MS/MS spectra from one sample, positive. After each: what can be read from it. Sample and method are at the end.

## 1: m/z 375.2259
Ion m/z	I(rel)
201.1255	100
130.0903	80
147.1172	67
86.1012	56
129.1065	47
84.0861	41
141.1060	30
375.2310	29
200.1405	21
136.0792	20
The ion is C16H31N4O6+. This scan alone may not settle the call. Retention time: 0.6 min.

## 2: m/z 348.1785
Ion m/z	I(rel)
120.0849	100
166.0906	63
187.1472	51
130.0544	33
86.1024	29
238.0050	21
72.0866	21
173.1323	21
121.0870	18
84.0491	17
No confident formula. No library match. Retention time: 0.8 min.

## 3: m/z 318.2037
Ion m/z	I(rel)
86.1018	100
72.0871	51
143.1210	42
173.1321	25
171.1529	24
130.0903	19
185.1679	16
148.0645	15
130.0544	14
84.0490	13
Best ion formula, uncertain: C14H28N3O5+. This scan alone may not settle the call. Much of the strong signal is not assigned to this ion. Retention time: 1.1 min.

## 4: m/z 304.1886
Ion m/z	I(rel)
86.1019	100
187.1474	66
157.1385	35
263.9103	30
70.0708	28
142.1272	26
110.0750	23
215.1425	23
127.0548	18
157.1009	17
Ion C13H26N3O5+, likely [M+H]+ of C13H25N3O5; structure open. Much of the strong signal is not assigned to this ion. Retention time: 1.2 min.

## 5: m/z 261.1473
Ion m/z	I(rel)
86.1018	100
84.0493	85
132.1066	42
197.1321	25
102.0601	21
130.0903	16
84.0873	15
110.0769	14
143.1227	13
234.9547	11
Neutral losses: CH2O2 + H2O to 197.1321. Best ion formula, uncertain: C11H21N2O5+. This scan alone may not settle the call. Much of the strong signal is not assigned to this ion. Retention time: 1.2 min.

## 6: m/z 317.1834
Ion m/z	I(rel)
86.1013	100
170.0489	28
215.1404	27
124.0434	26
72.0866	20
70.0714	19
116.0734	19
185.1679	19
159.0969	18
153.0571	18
Best ion formula, uncertain: C13H25N4O5+. This spectrum alone may not be enough to confirm it. Much of the strong signal is not assigned to this ion. Retention time: 1.3 min.

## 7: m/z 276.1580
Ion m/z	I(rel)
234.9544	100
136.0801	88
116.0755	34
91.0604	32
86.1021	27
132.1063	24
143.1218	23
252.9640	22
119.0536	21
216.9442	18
No confident formula. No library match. Retention time: 1.5 min.

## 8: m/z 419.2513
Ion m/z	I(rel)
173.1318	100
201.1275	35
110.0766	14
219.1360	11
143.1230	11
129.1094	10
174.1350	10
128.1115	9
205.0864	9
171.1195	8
The ion is C18H35N4O7+. This scan alone may not settle the call. Retention time: 1.9 min.

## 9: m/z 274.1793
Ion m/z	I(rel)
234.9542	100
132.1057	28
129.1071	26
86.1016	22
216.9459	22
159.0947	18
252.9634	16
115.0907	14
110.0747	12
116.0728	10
No confident formula. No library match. Retention time: 2.2 min.

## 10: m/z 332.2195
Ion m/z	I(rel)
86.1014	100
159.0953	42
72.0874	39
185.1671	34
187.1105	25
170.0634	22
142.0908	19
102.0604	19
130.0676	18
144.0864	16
The ion is C15H30N3O5+. This scan alone may not settle the call. Much of the strong signal is not assigned to this ion. Retention time: 2.2 min.

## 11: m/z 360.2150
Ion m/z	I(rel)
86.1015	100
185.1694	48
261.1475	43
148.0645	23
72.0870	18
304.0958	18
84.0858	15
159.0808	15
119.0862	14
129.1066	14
No confident formula. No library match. Retention time: 2.2 min.

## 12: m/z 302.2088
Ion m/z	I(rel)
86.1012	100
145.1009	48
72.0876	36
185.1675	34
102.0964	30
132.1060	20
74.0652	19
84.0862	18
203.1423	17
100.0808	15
Best ion formula, uncertain: C14H28N3O4+. This spectrum alone may not be enough to confirm it. Much of the strong signal is not assigned to this ion. Retention time: 2.2 min.

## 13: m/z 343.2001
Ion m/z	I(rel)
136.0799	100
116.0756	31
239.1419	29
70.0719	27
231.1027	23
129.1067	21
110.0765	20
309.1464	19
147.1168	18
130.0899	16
Best ion formula, uncertain: C15H27N4O5+. This spectrum alone may not be enough to confirm it. Much of the strong signal is not assigned to this ion. Retention time: 2.4 min.

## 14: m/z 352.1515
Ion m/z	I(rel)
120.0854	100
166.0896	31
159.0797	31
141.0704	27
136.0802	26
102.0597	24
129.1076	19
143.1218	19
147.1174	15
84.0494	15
Ion C16H22N3O6+, likely [M+H]+ of C16H21N3O6; structure open. Retention time: 2.6 min.

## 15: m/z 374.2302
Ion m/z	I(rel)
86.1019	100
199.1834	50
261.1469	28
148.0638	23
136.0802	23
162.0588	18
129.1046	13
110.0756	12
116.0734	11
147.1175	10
Best ion formula, uncertain: C17H32N3O6+. This scan alone may not settle the call. Retention time: 2.7 min.

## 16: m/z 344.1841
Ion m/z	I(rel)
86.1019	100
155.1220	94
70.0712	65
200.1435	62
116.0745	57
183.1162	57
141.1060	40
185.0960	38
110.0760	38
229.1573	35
Neutral losses: C8H13NO5 to 141.1060. No confident formula. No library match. Retention time: 2.8 min.

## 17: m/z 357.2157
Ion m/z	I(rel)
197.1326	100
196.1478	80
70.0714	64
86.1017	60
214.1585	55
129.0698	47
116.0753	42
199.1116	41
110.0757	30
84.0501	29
Best ion formula, uncertain: C16H29N4O5+. This spectrum alone may not be enough to confirm it. Retention time: 2.8 min.

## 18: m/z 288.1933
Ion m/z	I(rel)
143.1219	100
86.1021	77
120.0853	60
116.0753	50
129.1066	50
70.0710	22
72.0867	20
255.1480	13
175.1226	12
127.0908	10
Best ion formula, uncertain: C13H26N3O4+. This scan alone may not settle the call. Much of the strong signal is not assigned to this ion. Retention time: 2.8 min.

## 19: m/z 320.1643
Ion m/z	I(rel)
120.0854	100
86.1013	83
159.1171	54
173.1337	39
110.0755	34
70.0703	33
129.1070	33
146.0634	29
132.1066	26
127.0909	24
The ion is C13H26N3O4S+. This scan alone may not settle the call. Retention time: 3.0 min.

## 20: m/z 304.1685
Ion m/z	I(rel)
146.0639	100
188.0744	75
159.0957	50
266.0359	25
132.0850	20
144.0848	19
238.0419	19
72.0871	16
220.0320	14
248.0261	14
The ion is C16H22N3O3+. This scan alone may not settle the call. Much of the strong signal is not assigned to this ion. Retention time: 3.0 min.

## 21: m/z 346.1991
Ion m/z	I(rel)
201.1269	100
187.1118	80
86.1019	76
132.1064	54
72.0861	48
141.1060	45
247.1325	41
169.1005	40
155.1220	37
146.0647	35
Best ion formula, uncertain: C15H28N3O6+. This scan alone may not settle the call. Much of the strong signal is not assigned to this ion. Retention time: 3.1 min.

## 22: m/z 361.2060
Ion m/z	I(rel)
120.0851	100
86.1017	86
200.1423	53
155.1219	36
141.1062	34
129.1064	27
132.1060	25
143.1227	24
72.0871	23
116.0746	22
No confident formula. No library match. Retention time: 3.2 min.

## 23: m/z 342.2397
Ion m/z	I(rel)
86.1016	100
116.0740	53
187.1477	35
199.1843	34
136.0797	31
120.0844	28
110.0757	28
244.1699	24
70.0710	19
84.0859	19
Best ion formula, uncertain: C17H32N3O4+. Much of the strong signal is not assigned to this ion. Retention time: 3.2 min.

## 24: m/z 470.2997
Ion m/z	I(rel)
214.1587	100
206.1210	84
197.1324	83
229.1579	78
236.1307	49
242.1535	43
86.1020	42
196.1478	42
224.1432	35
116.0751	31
Best ion formula, uncertain: C22H40N5O6+. Confidence 0.54. Retention time: 3.6 min.
Chance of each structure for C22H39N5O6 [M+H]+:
Gln-Leu-Leu-Pro, CC(C)CC(NC(=O)C(N)CCC(N)=O)C(=O)NC(CC(C)C)C(=O)N1CCCC1C(=O)O: 0.07
CCC(C)C(NC(=O)C(N)CCC(N)=O)C(=O)NC(CC(C)C)C(=O)N1CCCC1C(=O)O (in silico): 0.03
not listed: 0.90

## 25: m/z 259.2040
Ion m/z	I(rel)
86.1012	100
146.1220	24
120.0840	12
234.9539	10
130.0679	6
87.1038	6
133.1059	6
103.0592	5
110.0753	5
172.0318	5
Best ion formula, uncertain: C13H27N2O3+. This scan alone may not settle the call. Much of the strong signal is not assigned to this ion. Retention time: 3.7 min.

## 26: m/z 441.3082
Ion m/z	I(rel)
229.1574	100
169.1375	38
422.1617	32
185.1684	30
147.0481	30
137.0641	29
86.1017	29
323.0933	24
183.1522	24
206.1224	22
Ion C22H41N4O5+, likely [M+H]+ of C22H40N4O5; structure open. Much of the strong signal is not assigned to this ion. Retention time: 3.7 min.

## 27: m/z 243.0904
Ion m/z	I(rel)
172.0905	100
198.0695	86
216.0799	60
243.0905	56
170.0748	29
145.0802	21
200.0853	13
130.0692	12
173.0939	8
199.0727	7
Neutral losses: HCN to 216.0799, HNCO to 200.0853, CH3NO to 198.0695. The ion is C12H11N4O2+. This scan alone may not settle the call. Retention time: 3.8 min.

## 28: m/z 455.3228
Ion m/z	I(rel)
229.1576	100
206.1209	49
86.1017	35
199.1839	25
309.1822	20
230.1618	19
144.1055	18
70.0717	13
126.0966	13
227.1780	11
Ion C23H43N4O5+, likely [M+H]+ of C23H42N4O5; structure open. Likely class: Polypeptides. Confidence 0.89. Retention time: 3.9 min.

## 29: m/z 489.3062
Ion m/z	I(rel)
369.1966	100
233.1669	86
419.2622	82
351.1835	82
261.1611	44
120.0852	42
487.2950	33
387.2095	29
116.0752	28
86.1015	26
Ion C26H41N4O5+, likely [M+H]+ of C26H40N4O5; structure open. Likely class: Polypeptides. Confidence 0.87. Retention time: 4.6 min.

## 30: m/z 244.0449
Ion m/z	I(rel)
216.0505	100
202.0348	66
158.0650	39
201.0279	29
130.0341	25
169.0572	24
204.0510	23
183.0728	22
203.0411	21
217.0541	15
Neutral losses: CO to 216.0505, C2H2O to 202.0348. No confident formula. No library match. Retention time: 4.7 min.

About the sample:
Species: Mus musculus
Acquired on: impact
Sample: material: feces; time: day 0 post-infection; method: LC-MS C18 positive ESI, maXis Impact; treatment: Trypanosoma cruzi infection (CL+Luc); health: Chagas disease (infected); infection phase: pre; extract: 50% methanol; latitude and longitude as deposited: 32.84 N, 117.26 W
